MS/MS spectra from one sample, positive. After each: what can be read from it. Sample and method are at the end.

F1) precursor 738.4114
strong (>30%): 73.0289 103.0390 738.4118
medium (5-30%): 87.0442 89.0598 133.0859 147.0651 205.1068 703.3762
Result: Ion C31H64NO18+, likely [M+NH4]+ of C31H60O18; structure open. Likely class: Carboxylic acids and derivatives. Observed at 8.6 min. Collision energy 30.
Ranked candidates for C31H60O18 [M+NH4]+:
- COC(=O)COCCOCCOCCOCCOCCOCCOCCOCCOCCOCCOCCOCCOCCOCC(=O)O (0.21)
- O=COCCOCCOCCOCCOCCOCCOCCOCCOCCOCCOCCOCCOCCOCCOCC(=O)O (in silico) (0.06)
- none of these (0.73)
Annotated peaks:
- 73.0289 = C3H5O2+
- 87.0442 = C4H7O2+
- 89.0598 = C4H9O2+
- 103.0390 = C4H7O3+
- 147.0651 = C6H11O4+
- 205.1068 = C9H17O5+
- 703.3762 = C31H59O17+ (H2O + NH3 lost)
- 738.4118 = C31H64NO18+ precursor

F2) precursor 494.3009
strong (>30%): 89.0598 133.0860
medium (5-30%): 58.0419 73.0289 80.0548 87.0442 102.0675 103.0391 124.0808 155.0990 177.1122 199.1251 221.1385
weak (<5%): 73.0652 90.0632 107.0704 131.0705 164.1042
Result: Reads as multiply charged ion. This ion alone may not settle the call. Observed at 8.6 min. Collision energy 30.

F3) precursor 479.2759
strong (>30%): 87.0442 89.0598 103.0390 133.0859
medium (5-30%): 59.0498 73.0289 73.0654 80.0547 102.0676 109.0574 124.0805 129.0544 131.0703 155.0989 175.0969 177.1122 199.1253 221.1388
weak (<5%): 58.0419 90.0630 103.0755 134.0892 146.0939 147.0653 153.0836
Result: Ranked ion formulas (unconfirmed): C23H44O8P+ (87% of fragment height). If right, neutral C23H43O8P, [M+H]+. Under C23H44O8P+: peaks explained: 221.1388 C10H21O5+, 177.1122 C8H17O4+, 175.0969 C8H15O4+, 147.0653 C6H11O4+, 131.0703 C6H11O3+, 129.0544 C6H9O3+, 103.0390 C4H7O3+, 89.0598 C4H9O2+, 87.0442 C4H7O2+, 73.0654 C4H9O+, 73.0289 C3H5O2+, 59.0498 C3H7O+. The spectrum may be mixed. Observed at 8.6 min. Collision energy 30.

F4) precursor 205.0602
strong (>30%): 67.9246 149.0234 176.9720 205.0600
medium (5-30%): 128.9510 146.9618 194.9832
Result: The ion is C6H15NaO4P+. This ion alone may not settle the call. Some main peaks are unassigned, so the spectrum may be mixed. Observed at 8.6 min. Collision energy 30.

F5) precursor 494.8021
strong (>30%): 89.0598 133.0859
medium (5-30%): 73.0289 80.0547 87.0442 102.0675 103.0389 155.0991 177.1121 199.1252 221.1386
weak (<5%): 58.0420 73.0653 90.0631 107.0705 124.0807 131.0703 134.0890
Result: Small ions: 103.0389 C4H7O3+, 89.0598 C4H9O2+, 87.0442 C4H7O2+, 73.0289 C3H5O2+. Commonly read as 89.0598 (polyethylene glycol unit), though other structures fit. The spectrum may be mixed. Observed at 8.6 min. Collision energy 30.

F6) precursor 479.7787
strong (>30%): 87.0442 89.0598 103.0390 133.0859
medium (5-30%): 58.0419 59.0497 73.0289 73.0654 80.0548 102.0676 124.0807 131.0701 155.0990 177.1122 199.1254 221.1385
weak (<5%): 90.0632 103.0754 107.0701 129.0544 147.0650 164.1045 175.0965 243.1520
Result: Small ions: 131.0701 C6H11O3+, 103.0390 C4H7O3+, 89.0598 C4H9O2+, 87.0442 C4H7O2+, 73.0654 C4H9O+, 73.0289 C3H5O2+, 59.0497 C3H7O+. Commonly read as 89.0598 (polyethylene glycol unit), though other structures fit. The spectrum may be mixed. Observed at 8.6 min. Collision energy 30.

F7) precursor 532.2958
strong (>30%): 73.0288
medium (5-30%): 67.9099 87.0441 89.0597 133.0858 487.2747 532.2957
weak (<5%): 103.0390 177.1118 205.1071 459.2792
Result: Ion C22H46NO13+, likely [M+NH4]+ of C22H42O13; structure open. Likely class: Carboxylic acids and derivatives. Observed at 8.6 min. Collision energy 30.
Ranked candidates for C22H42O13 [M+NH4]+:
- O=C(O)CCOCCOCCOCCOCCOCCOCCOCCOCCOCCC(=O)O (0.18)
- O=COCCOCCOCCOCCOCCOCCOCCOCCOCCOCCOC=O (in silico) (0.09)
- O=CC(=O)OCCOCCOCCOCCOCCOCCOCCOCCOCCOCCO (in silico) (0.03)
- none of these (0.70)
Annotated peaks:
- 73.0288 = C3H5O2+
- 87.0441 = C4H7O2+
- 89.0597 = C4H9O2+
- 177.1118 = C8H17O4+
- 205.1071 = C9H17O5+
- 487.2747 = C21H43O12+ (CH3NO lost)
- 532.2957 = C22H46NO13+ precursor

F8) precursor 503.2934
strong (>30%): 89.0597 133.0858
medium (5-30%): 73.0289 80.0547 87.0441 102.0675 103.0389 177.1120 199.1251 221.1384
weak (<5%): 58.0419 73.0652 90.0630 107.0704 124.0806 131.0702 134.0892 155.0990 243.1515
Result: Small ions: 103.0389 C4H7O3+, 89.0597 C4H9O2+, 87.0441 C4H7O2+, 73.0289 C3H5O2+. Commonly read as 89.0597 (polyethylene glycol unit), though other structures fit. The spectrum may be mixed. Observed at 8.6 min. Collision energy 30.

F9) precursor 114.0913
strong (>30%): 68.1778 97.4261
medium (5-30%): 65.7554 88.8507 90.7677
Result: Best ion formula, uncertain: C6H12NO+. This scan alone may not settle the call. Some main peaks are unassigned, so the spectrum may be mixed. Observed at 8.6 min. Collision energy 30.

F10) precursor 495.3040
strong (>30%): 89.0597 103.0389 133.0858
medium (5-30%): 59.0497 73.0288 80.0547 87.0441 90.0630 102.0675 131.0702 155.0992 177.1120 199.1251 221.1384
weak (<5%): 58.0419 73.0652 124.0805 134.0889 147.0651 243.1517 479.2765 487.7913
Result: Small ions: 131.0702 C6H11O3+, 103.0389 C4H7O3+, 89.0597 C4H9O2+, 87.0441 C4H7O2+, 73.0288 C3H5O2+, 59.0497 C3H7O+. Commonly read as 89.0597 (polyethylene glycol unit), though other structures fit. The spectrum may be mixed. Observed at 8.6 min. Collision energy 30.

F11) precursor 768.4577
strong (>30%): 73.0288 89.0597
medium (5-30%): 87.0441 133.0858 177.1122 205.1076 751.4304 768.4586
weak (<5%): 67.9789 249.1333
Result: Ion C33H70NO18+, likely [M+NH4]+ of C33H66O18; structure open. Observed at 8.6 min. Collision energy 30.
Ranked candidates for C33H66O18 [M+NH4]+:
- O=C(O)CCOCCOCCOCCOCCOCCOCCOCCOCCOCCOCCOCCOCCOCCOCCOCCO (0.20)
- COC(=O)COCCOCCOCCOCCOCCOCCOCCOCCOCCOCCOCCOCCOCCOCCOCCO (0.11)
- O=COCCOCCOCCOCCOCCOCCOCCOCCOCCOCCOCCOCCOCCOCCOCCOCCO (in silico) (0.09)
- none of these (0.60)
Annotated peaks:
- 73.0288 = C3H5O2+
- 87.0441 = C4H7O2+
- 89.0597 = C4H9O2+
- 177.1122 = C8H17O4+
- 205.1076 = C9H17O5+
- 751.4304 = C33H67O18+ (NH3 lost)
- 768.4586 = C33H70NO18+ precursor

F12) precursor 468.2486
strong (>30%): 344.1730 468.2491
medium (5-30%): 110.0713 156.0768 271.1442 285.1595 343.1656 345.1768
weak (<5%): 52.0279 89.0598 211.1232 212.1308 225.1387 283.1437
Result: Small ions: 156.0768 C6H10N3O2+, 110.0713 C5H8N3+. Observed at 8.6 min. Collision energy 30.

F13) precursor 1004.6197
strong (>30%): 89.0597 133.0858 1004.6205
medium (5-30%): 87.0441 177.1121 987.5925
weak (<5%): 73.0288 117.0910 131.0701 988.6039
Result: Likely OCCOCCOCCOCCOCCOCCOCCOCCOCCOCCOCCOCCOCCOCCOCCOCCOCCOCCOCCOCCOCCOCCO (C44H90O23, [M+NH4]+). Likely class: Organooxygen compounds. Observed at 8.6 min. Collision energy 30.
Ranked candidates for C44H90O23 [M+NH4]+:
- OCCOCCOCCOCCOCCOCCOCCOCCOCCOCCOCCOCCOCCOCCOCCOCCOCCOCCOCCOCCOCCOCCO (0.74)
- none of these (0.26)
Annotated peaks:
- 87.0441 = C4H7O2+
- 89.0597 = C4H9O2+
- 131.0701 = C6H11O3+
- 177.1121 = C8H17O4+
- 987.5925 = C44H91O23+ (NH3 lost)
- 1004.6205 = C44H94NO23+ precursor

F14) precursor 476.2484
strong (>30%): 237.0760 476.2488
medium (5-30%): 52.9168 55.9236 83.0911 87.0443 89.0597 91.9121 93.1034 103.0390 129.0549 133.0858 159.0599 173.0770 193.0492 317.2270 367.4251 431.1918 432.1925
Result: Ion C22H38NO10+, likely [M+NH4]+ of C22H34O10; structure open. Observed at 8.6 min. Collision energy 30.
Annotated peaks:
- 87.0443 = C4H7O2+
- 89.0597 = C4H9O2+
- 103.0390 = C4H7O3+
- 129.0549 = C6H9O3+
- 193.0492 = C10H9O4+
- 237.0760 = C12H13O5+
- 431.1918 = C20H31O10+ (C2H7N lost)
- 476.2488 = C22H38NO10+ precursor

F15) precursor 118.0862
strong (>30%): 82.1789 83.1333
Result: Best ion formula, uncertain: C5H12NO2+. This scan alone may not settle the call. Some main peaks are unassigned, so the spectrum may be mixed. Observed at 8.6 min. Collision energy 30.

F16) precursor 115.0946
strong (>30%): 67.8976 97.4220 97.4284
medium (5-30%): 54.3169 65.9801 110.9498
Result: Best ion formula, uncertain: C6H12NO+. The selected precursor is its M+1 isotope peak. Observed at 8.6 min. Collision energy 30.

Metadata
Mass spectrometer: Thermo Scientific Q Exactive Plus
